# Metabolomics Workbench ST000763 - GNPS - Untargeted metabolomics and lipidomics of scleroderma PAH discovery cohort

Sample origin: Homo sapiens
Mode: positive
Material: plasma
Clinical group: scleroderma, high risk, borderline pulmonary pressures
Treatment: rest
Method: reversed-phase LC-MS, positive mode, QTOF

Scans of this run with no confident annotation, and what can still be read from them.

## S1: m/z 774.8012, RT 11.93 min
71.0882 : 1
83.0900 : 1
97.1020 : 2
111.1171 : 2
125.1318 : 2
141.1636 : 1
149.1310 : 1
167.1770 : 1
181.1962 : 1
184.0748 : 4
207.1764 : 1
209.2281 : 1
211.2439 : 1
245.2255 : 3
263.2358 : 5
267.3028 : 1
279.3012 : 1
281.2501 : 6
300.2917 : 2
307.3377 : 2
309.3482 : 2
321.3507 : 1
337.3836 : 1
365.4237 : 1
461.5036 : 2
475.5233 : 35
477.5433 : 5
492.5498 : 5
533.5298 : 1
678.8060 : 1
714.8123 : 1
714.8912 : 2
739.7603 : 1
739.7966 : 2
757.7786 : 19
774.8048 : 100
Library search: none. No confident formula. Precursor loses NH3 to 757.7786. Low-mass fragments fit 125.1318 C9H17+, 111.1171 C8H15+, 97.1020 C7H13+.

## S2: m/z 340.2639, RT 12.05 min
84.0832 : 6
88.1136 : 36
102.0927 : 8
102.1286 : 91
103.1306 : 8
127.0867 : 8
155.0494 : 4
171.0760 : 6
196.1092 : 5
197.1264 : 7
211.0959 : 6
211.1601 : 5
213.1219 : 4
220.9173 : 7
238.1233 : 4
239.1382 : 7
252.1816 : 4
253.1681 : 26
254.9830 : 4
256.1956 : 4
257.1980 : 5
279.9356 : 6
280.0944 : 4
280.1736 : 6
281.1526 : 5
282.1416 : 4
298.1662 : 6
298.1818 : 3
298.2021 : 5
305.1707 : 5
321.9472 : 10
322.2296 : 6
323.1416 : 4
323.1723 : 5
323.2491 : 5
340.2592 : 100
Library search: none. No confident formula. Low-mass fragments fit 102.1286 C6H16N+.

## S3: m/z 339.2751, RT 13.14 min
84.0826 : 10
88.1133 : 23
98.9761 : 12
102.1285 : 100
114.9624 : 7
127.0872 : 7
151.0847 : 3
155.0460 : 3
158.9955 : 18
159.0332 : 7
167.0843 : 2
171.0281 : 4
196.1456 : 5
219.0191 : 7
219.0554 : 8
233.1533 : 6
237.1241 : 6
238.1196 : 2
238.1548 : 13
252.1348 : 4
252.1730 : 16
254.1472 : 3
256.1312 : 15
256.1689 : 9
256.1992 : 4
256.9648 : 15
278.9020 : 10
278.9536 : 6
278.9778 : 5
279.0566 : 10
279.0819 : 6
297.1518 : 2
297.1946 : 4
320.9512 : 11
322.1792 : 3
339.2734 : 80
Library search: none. No confident formula. Low-mass fragments fit 127.0872 C6H11N2O+, 102.1285 C6H16N+.

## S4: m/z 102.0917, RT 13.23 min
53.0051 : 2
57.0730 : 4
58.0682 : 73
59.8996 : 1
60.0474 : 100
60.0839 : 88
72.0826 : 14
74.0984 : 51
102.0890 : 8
Best ion formula, uncertain: C5H12NO+.

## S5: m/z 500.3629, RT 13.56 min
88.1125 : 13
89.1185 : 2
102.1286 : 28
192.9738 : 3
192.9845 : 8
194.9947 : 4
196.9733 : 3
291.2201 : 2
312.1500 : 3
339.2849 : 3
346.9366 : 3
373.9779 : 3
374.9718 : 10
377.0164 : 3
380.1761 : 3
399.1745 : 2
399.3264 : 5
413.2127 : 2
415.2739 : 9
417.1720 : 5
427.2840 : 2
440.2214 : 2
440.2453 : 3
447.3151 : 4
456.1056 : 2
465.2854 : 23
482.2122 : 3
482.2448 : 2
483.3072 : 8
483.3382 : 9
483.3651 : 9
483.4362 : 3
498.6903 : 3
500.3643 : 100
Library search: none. No confident formula. Precursor loses NH3 to 483.3382. Low-mass fragments fit 102.1286 C6H16N+, 88.1125 C5H14N+.
